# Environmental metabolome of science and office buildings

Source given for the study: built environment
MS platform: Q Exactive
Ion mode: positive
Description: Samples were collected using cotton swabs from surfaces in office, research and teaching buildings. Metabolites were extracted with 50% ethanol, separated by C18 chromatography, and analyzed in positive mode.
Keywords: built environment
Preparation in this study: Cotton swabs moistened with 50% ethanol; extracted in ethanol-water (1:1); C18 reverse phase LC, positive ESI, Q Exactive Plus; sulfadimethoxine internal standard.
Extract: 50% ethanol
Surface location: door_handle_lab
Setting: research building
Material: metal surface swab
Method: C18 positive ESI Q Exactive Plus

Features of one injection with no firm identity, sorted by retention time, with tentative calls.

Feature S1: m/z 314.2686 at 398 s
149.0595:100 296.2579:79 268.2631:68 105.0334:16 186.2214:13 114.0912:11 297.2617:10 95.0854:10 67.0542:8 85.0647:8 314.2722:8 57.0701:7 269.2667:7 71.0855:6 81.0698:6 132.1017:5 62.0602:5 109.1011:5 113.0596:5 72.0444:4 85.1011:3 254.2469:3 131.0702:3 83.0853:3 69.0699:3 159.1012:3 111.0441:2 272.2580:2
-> C18H36NO3+; most likely C18H35NO3 as [M+H]+. No structure assigned.
Chance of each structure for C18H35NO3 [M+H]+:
- 6-(dodecylamino)-6-oxohexanoic acid, CCCCCCCCCCCCNC(=O)CCCCC(=O)O, p=41%
- other, p=59%
Peaks:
- m/z 314.2722 C18H36NO3+ precursor
- m/z 296.2579 C18H34NO2+ (loss of H2O)
- m/z 268.2631 C17H34NO+ (loss of CH2O2)
- m/z 186.2214 C12H28N+ (loss of C6H8O3)
- m/z 132.1017 C6H14NO2+ (loss of C12H22O)
- m/z 114.0912 C6H12NO+
- m/z 113.0596 C6H9O2+
- m/z 109.1011 C8H13+
- m/z 105.0334 C7H5O+
- m/z 95.0854 C7H11+
- m/z 85.0647 C5H9O+
- m/z 81.0698 C6H9+
- m/z 71.0855 C5H11+
- m/z 67.0542 C5H7+
- m/z 62.0602 C2H8NO+
- m/z 57.0701 C4H9+

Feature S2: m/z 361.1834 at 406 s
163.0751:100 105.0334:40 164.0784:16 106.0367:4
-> Tentatively Di(propylene glycol) dibenzoate, CC(COCC(C)OC(=O)c1ccccc1)OC(=O)c1ccccc1 or a related isomer (C20H22O5, [M+NH4]+). What was isolated is the M+1 isotope of that ion.

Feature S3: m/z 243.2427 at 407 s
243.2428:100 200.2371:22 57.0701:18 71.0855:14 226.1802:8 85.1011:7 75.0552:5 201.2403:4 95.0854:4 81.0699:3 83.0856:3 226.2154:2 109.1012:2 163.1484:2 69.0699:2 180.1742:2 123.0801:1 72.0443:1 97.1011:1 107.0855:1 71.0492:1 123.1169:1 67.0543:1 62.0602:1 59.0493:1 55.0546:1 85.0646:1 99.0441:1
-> Tentative composition C14H31N2O+.
Chance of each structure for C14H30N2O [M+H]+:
- tridecylurea, CCCCCCCCCCCCCNC(N)=O, p=31%
- tetradecanehydrazide, CCCCCCCCCCCCCC(=O)NN, p=4%
- 11-methyldodecylurea, CC(C)CCCCCCCCCCNC(N)=O, p=4%
- other, p=61%
Peaks:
- m/z 243.2428 C14H31N2O+ precursor
- m/z 226.2154 C14H28NO+ (loss of NH3)
- m/z 200.2371 C13H30N+ (loss of HNCO)
- m/z 180.1742 C12H22N+ (loss of C2H9NO)
- m/z 123.1169 C9H15+ (loss of C5H16N2O)
- m/z 123.0801 C8H11O+ (loss of C6H20N2)
- m/z 109.1012 C8H13+ (loss of C6H18N2O)
- m/z 107.0855 C8H11+ (loss of C6H20N2O)
- m/z 97.1011 C7H13+ (loss of C7H18N2O)
- m/z 95.0854 C7H11+ (loss of C7H20N2O)
- m/z 85.1011 C6H13+ (loss of C8H18N2O)
- m/z 85.0646 C5H9O+ (loss of C9H22N2)
- m/z 83.0856 C6H11+ (loss of C8H20N2O)
- m/z 81.0699 C6H9+ (loss of C8H22N2O)
- m/z 75.0552 C2H7N2O+ (loss of C12H24)
- m/z 72.0443 C3H6NO+ (loss of C11H25N)
- m/z 71.0855 C5H11+ (loss of C9H20N2O)
- m/z 71.0492 C4H7O+ (loss of C10H24N2)
- m/z 69.0699 C5H9+ (loss of C9H22N2O)
- m/z 67.0543 C5H7+ (loss of C9H24N2O)
- m/z 62.0602 C2H8NO+ (loss of C12H23N)
- m/z 59.0493 C3H7O+ (loss of C11H24N2)
- m/z 57.0701 C4H9+ (loss of C10H22N2O)
- m/z 55.0546 C4H7+ (loss of C10H24N2O)

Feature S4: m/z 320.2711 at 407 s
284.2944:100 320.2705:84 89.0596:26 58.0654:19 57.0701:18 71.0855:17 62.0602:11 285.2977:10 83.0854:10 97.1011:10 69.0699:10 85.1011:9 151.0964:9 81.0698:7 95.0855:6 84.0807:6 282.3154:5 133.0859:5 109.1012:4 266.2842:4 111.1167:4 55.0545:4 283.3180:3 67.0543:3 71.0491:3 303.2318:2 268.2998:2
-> Losses from the precursor: HCl to 284.2944. By mass alone: 97.1011 C7H13+, 95.0855 C7H11+, 89.0596 C4H9O2+, 85.1011 C6H13+, 84.0807 C5H10N+, 83.0854 C6H11+, 81.0698 C6H9+, 71.0855 C5H11+, 69.0699 C5H9+, 62.0602 C2H8NO+, 58.0654 C3H8N+, 57.0701 C4H9+.

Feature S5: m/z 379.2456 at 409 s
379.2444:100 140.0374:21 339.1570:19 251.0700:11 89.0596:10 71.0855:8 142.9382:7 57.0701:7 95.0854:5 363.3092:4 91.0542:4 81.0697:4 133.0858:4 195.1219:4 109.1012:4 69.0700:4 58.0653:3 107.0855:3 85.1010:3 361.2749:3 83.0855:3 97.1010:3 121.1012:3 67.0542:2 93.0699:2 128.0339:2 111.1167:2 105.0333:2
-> C20H36NaO5+; most likely C20H36O5 as [M+Na]+. No structure assigned. Another ion of the same compound would help confirm this.
Peaks:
- m/z 379.2444 C20H36NaO5+ precursor
- m/z 195.1219 C8H19O5+ (loss of C12H17Na)
- m/z 121.1012 C9H13+
- m/z 111.1167 C8H15+
- m/z 109.1012 C8H13+
- m/z 107.0855 C8H11+
- m/z 105.0333 C7H5O+
- m/z 97.1010 C7H13+
- m/z 95.0854 C7H11+
- m/z 93.0699 C7H9+
- m/z 91.0542 C7H7+
- m/z 85.1010 C6H13+
- m/z 83.0855 C6H11+
- m/z 81.0697 C6H9+
- m/z 71.0855 C5H11+
- m/z 69.0700 C5H9+
- m/z 67.0542 C5H7+
- m/z 57.0701 C4H9+

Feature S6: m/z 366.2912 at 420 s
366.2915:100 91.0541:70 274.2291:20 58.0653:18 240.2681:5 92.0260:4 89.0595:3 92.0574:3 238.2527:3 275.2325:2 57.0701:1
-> C23H41ClN+; most likely C23H41ClN as [M]+. No structure assigned.
Chance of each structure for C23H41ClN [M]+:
- CCCCCCCCCCCCCC(Cl)[N+](C)(C)Cc1ccccc1 (in silico), p=11%
- CCCCCCCCCCCCC(Cl)C[N+](C)(C)Cc1ccccc1 (in silico), p=4%
- other, p=85%
Peaks:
- m/z 366.2915 C23H41ClN+ precursor
- m/z 274.2291 C16H33ClN+ (loss of C7H8)
- m/z 240.2681 C16H34N+ (loss of C7H7Cl)
- m/z 92.0260 C3H7ClN+
- m/z 91.0541 C7H7+
- m/z 58.0653 C3H8N+

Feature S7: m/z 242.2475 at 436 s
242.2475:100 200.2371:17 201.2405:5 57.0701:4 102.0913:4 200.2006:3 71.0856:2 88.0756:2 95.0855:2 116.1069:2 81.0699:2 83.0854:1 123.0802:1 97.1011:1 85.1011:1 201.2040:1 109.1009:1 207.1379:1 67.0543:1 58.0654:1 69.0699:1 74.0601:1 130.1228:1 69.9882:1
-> C15H32NO+; most likely C15H31NO as [M+H]+. No structure assigned.
Peaks:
- m/z 242.2475 C15H32NO+ precursor
- m/z 200.2371 C13H30N+ (loss of C2H2O)
- m/z 200.2006 C12H26NO+ (loss of C3H6)
- m/z 130.1228 C7H16NO+ (loss of C8H16)
- m/z 116.1069 C6H14NO+ (loss of C9H18)
- m/z 109.1009 C8H13+ (loss of C7H19NO)
- m/z 102.0913 C5H12NO+ (loss of C10H20)
- m/z 97.1011 C7H13+ (loss of C8H19NO)
- m/z 95.0855 C7H11+ (loss of C8H21NO)
- m/z 88.0756 C4H10NO+ (loss of C11H22)
- m/z 85.1011 C6H13+ (loss of C9H19NO)
- m/z 83.0854 C6H11+ (loss of C9H21NO)
- m/z 81.0699 C6H9+ (loss of C9H23NO)
- m/z 74.0601 C3H8NO+ (loss of C12H24)
- m/z 71.0856 C5H11+ (loss of C10H21NO)
- m/z 69.0699 C5H9+ (loss of C10H23NO)
- m/z 67.0543 C5H7+ (loss of C10H25NO)
- m/z 58.0654 C3H8N+ (loss of C12H24O)
- m/z 57.0701 C4H9+ (loss of C11H23NO)

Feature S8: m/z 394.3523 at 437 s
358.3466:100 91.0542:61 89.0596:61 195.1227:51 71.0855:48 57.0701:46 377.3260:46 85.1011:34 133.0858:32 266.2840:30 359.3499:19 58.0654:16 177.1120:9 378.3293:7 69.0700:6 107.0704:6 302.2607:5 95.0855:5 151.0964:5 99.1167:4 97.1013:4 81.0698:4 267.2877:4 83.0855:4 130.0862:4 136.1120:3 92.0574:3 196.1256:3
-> Tentative composition C21H48NO5+.
Peaks:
- m/z 377.3260 C21H45O5+ (loss of NH3)
- m/z 266.2840 C18H36N+ (loss of C3H12O5)
- m/z 195.1227 C8H19O5+ (loss of C13H29N)
- m/z 151.0964 C6H15O4+
- m/z 107.0704 C4H11O3+
- m/z 99.1167 C7H15+
- m/z 97.1013 C7H13+
- m/z 95.0855 C7H11+
- m/z 91.0542 C7H7+
- m/z 85.1011 C6H13+
- m/z 83.0855 C6H11+
- m/z 81.0698 C6H9+
- m/z 71.0855 C5H11+
- m/z 69.0700 C5H9+
- m/z 57.0701 C4H9+

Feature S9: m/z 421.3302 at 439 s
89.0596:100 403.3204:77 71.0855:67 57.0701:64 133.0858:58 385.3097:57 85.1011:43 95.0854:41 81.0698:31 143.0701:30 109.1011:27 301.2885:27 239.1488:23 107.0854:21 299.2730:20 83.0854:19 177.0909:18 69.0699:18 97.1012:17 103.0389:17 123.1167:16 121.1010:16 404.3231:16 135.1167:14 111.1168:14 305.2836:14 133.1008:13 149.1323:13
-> Tentative composition C26H45O4+.
Peaks:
- m/z 403.3204 C26H43O3+ (loss of H2O)
- m/z 385.3097 C26H41O2+ (loss of 2 H2O)
- m/z 305.2836 C21H37O+ (loss of C5H8O3)
- m/z 301.2885 C22H37+ (loss of C4H8O4)
- m/z 299.2730 C22H35+ (loss of C4H10O4)
- m/z 177.0909 C11H13O2+
- m/z 149.1323 C11H17+
- m/z 143.0701 C7H11O3+
- m/z 135.1167 C10H15+
- m/z 133.1008 C10H13+
- m/z 123.1167 C9H15+
- m/z 121.1010 C9H13+
- m/z 111.1168 C8H15+
- m/z 109.1011 C8H13+
- m/z 107.0854 C8H11+
- m/z 103.0389 C4H7O3+
- m/z 97.1012 C7H13+
- m/z 95.0854 C7H11+
- m/z 85.1011 C6H13+
- m/z 83.0854 C6H11+
- m/z 81.0698 C6H9+
- m/z 71.0855 C5H11+
- m/z 69.0699 C5H9+
- m/z 57.0701 C4H9+

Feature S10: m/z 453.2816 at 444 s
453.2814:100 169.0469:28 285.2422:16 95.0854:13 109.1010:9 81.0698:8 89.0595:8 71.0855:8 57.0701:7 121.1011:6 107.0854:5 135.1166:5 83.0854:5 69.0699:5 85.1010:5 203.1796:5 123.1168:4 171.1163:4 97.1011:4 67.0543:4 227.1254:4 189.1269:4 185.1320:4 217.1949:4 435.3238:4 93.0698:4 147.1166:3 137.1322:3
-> Tentative composition C23H42NaO7+.
Peaks:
- m/z 453.2814 C23H42NaO7+ precursor
- m/z 285.2422 C17H33O3+ (loss of C6H9NaO4)
- m/z 227.1254 C10H20NaO4+
- m/z 217.1949 C16H25+
- m/z 203.1796 C15H23+
- m/z 189.1269 C13H17O+
- m/z 185.1320 C14H17+
- m/z 171.1163 C13H15+
- m/z 169.0469 C6H10NaO4+
- m/z 147.1166 C11H15+
- m/z 137.1322 C10H17+
- m/z 135.1166 C10H15+
- m/z 123.1168 C9H15+
- m/z 121.1011 C9H13+
- m/z 109.1010 C8H13+
- m/z 107.0854 C8H11+
- m/z 97.1011 C7H13+
- m/z 95.0854 C7H11+
- m/z 93.0698 C7H9+
- m/z 89.0595 C4H9O2+
- m/z 85.1010 C6H13+
- m/z 83.0854 C6H11+
- m/z 81.0698 C6H9+
- m/z 71.0855 C5H11+
- m/z 69.0699 C5H9+
- m/z 67.0543 C5H7+
- m/z 57.0701 C4H9+

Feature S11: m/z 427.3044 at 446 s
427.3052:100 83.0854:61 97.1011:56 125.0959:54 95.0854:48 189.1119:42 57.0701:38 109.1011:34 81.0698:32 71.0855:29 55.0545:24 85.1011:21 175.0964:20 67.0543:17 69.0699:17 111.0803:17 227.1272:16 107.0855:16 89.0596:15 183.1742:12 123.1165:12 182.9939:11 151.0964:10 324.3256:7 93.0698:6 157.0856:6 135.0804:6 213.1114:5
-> Ranked ion formulas (unconfirmed): C24H43O6+ 0.85. If right, neutral C24H42O6, [M+H]+. If C24H43O6+: main product ions: 227.1272 C12H19O4+, 213.1114 C11H17O4+, 189.1119 C9H17O4+, 183.1742 C12H23O+, 175.0964 C8H15O4+, 157.0856 C8H13O3+, 151.0964 C6H15O4+, 135.0804 C9H11O+, 125.0959 C8H13O+, 123.1165 C9H15+, 111.0803 C7H11O+, 109.1011 C8H13+, 107.0855 C8H11+, 97.1011 C7H13+, 95.0854 C7H11+, 93.0698 C7H9+, 85.1011 C6H13+, 83.0854 C6H11+, 81.0698 C6H9+, 71.0855 C5H11+, 69.0699 C5H9+, 67.0543 C5H7+, 57.0701 C4H9+, 55.0545 C4H7+.

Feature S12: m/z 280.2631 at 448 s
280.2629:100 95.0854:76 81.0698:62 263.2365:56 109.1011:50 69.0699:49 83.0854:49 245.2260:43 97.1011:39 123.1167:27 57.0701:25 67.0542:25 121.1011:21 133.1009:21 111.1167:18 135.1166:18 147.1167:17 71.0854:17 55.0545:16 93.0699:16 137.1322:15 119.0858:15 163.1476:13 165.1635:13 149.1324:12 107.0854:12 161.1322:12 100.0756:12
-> Composition C18H34NO+; not identified further.
Peaks:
- m/z 280.2629 C18H34NO+ precursor
- m/z 263.2365 C18H31O+ (loss of NH3)
- m/z 245.2260 C18H29+ (loss of H2O + NH3)
- m/z 165.1635 C12H21+ (loss of C6H13NO)
- m/z 163.1476 C12H19+ (loss of C6H15NO)
- m/z 149.1324 C11H17+ (loss of C7H17NO)
- m/z 147.1167 C11H15+ (loss of C7H19NO)
- m/z 137.1322 C10H17+ (loss of C8H17NO)
- m/z 135.1166 C10H15+ (loss of C8H19NO)
- m/z 133.1009 C10H13+ (loss of C8H21NO)
- m/z 123.1167 C9H15+ (loss of C9H19NO)
- m/z 121.1011 C9H13+ (loss of C9H21NO)
- m/z 119.0858 C9H11+ (loss of C9H23NO)
- m/z 111.1167 C8H15+ (loss of C10H19NO)
- m/z 109.1011 C8H13+ (loss of C10H21NO)
- m/z 107.0854 C8H11+ (loss of C10H23NO)
- m/z 100.0756 C5H10NO+ (loss of C13H24)
- m/z 97.1011 C7H13+ (loss of C11H21NO)
- m/z 95.0854 C7H11+ (loss of C11H23NO)
- m/z 93.0699 C7H9+ (loss of C11H25NO)
- m/z 83.0854 C6H11+ (loss of C12H23NO)
- m/z 81.0698 C6H9+ (loss of C12H25NO)
- m/z 71.0854 C5H11+
- m/z 69.0699 C5H9+
- m/z 67.0542 C5H7+
- m/z 57.0701 C4H9+
- m/z 55.0545 C4H7+

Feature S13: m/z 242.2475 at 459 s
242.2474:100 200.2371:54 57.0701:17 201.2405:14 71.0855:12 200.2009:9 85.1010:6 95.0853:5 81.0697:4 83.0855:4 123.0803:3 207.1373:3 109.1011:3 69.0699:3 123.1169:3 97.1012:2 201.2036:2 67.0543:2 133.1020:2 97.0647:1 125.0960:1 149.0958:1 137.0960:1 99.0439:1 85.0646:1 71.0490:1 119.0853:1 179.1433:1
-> C15H32NO+; most likely C15H31NO as [M+H]+. No structure assigned.
Peaks:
- m/z 242.2474 C15H32NO+ precursor
- m/z 200.2371 C13H30N+ (loss of C2H2O)
- m/z 200.2009 C12H26NO+ (loss of C3H6)
- m/z 123.1169 C9H15+ (loss of C6H17NO)
- m/z 109.1011 C8H13+ (loss of C7H19NO)
- m/z 97.1012 C7H13+ (loss of C8H19NO)
- m/z 95.0853 C7H11+ (loss of C8H21NO)
- m/z 85.1010 C6H13+ (loss of C9H19NO)
- m/z 83.0855 C6H11+ (loss of C9H21NO)
- m/z 81.0697 C6H9+ (loss of C9H23NO)
- m/z 71.0855 C5H11+ (loss of C10H21NO)
- m/z 69.0699 C5H9+ (loss of C10H23NO)
- m/z 57.0701 C4H9+ (loss of C11H23NO)

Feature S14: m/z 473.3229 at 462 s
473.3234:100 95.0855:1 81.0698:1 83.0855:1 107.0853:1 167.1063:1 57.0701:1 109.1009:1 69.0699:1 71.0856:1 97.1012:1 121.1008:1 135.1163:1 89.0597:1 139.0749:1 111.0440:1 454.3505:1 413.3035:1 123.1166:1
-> Tentative composition C27H46NaO5+.
Peaks:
- m/z 473.3234 C27H46NaO5+ precursor
- m/z 167.1063 C10H15O2+
- m/z 139.0749 C8H11O2+
- m/z 135.1163 C10H15+
- m/z 123.1166 C9H15+
- m/z 121.1008 C9H13+
- m/z 111.0440 C6H7O2+
- m/z 109.1009 C8H13+
- m/z 107.0853 C8H11+
- m/z 97.1012 C7H13+
- m/z 95.0855 C7H11+
- m/z 83.0855 C6H11+
- m/z 81.0698 C6H9+
- m/z 71.0856 C5H11+
- m/z 69.0699 C5H9+
- m/z 57.0701 C4H9+

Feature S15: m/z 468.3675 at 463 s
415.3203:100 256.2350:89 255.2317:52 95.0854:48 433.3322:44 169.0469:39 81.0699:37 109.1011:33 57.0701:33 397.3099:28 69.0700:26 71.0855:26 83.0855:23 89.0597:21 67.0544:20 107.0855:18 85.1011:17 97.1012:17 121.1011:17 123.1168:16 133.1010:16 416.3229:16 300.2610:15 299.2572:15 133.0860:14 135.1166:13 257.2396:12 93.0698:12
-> Tentative composition C27H50NO5+.
Peaks:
- m/z 415.3203 C27H43O3+ (loss of 2 H2O + NH3)
- m/z 397.3099 C27H41O2+ (loss of H9NO3)
- m/z 299.2572 C18H35O3+ (loss of C9H15NO2)
- m/z 255.2317 C16H31O2+
- m/z 135.1166 C10H15+
- m/z 133.1010 C10H13+
- m/z 123.1168 C9H15+
- m/z 121.1011 C9H13+
- m/z 109.1011 C8H13+
- m/z 107.0855 C8H11+
- m/z 97.1012 C7H13+
- m/z 95.0854 C7H11+
- m/z 93.0698 C7H9+
- m/z 85.1011 C6H13+
- m/z 83.0855 C6H11+
- m/z 81.0699 C6H9+
- m/z 71.0855 C5H11+
- m/z 69.0700 C5H9+
- m/z 67.0544 C5H7+
- m/z 57.0701 C4H9+
